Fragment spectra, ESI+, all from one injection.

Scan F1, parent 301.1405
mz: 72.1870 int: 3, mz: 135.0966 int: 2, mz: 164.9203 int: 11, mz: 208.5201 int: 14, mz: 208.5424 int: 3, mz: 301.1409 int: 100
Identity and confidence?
Ion formula C16H22NaO4+; adduct and structure open. Another ion of the same compound would help confirm this. tR 1297 s.

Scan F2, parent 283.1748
mz: 89.0601 int: 100 annotation: C4H9O2+, mz: 133.0858 int: 42 annotation: C6H13O3+, mz: 173.1689 int: 4, mz: 177.1119 int: 8 annotation: C8H17O4+, mz: 207.9388 int: 9, mz: 207.9595 int: 15, mz: 283.1752 int: 7 annotation: precursor
Annotation?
[M+H]+ of C12H26O7; probably Hexaethylene glycol, OCCOCCOCCOCCOCCOCCO or a near isomer. Likely class: Organooxygen compounds. Estimated probability 0.79. tR 1300 s.
Possible structures for C12H26O7 [M+H]+ (probability): 0.41 Hexaethylene glycol, OCCOCCOCCOCCOCCOCCO; 0.59 other

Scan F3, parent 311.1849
mz: 57.0704 int: 6 annotation: C4H9+, mz: 79.9713 int: 5, mz: 89.0604 int: 5, mz: 163.0905 int: 5, mz: 175.9267 int: 5, mz: 209.1167 int: 100 annotation: C12H17O3+, mz: 237.1113 int: 72, mz: 255.1237 int: 11 annotation: C13H19O5+ (C4H8 lost), mz: 293.1731 int: 10, mz: 311.1842 int: 22 annotation: precursor
Annotation?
C17H27O5+; most likely C17H26O5 as [M+H]+. No structure assigned. Estimated probability 0.82. tR 1317 s.

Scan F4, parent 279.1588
mz: 80.9483 int: 12, mz: 149.0231 int: 100 annotation: C8H5O3+, mz: 219.0566 int: 27
Identity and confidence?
C16H23O4+; most likely C16H22O4 as [M+H]+. No structure assigned. Likely class: Benzene and substituted derivatives. Estimated probability 0.98. tR 1323 s.
Possible structures for C16H22O4 [M+H]+ (probability): 0.30 Dibutyl phthalate, CCCCOC(=O)c1ccccc1C(=O)OCCCC; 0.08 Diisobutyl phthalate, CC(C)COC(=O)c1ccccc1C(=O)OCC(C)C; 0.62 other

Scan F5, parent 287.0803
mz: 81.0702 int: 14 annotation: C6H9+, mz: 97.0051 int: 18 annotation: CH6O3P+, mz: 99.0803 int: 15 annotation: C6H11O+, mz: 111.0202 int: 6 annotation: C2H8O3P+, mz: 135.0202 int: 4 annotation: C4H8O3P+, mz: 177.0671 int: 100 annotation: C7H14O3P+, mz: 287.0802 int: 36 annotation: precursor
Best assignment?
[M+H]+ of C9H20O6P2; a weak lead is CCC1(COP(C)(=O)OC)COP(C)(=O)OC1 or something close to it. Likely class: Organooxygen compounds. Estimated probability 0.53. tR 1339 s.
Possible structures for C9H20O6P2 [M+H]+ (probability): 0.46 CCC1(COP(C)(=O)OC)COP(C)(=O)OC1; 0.54 other

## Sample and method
Species: Homo sapiens
Acquired on: Q-Exactive HF
Time: after training
Treatment: after mindfulness training
Title: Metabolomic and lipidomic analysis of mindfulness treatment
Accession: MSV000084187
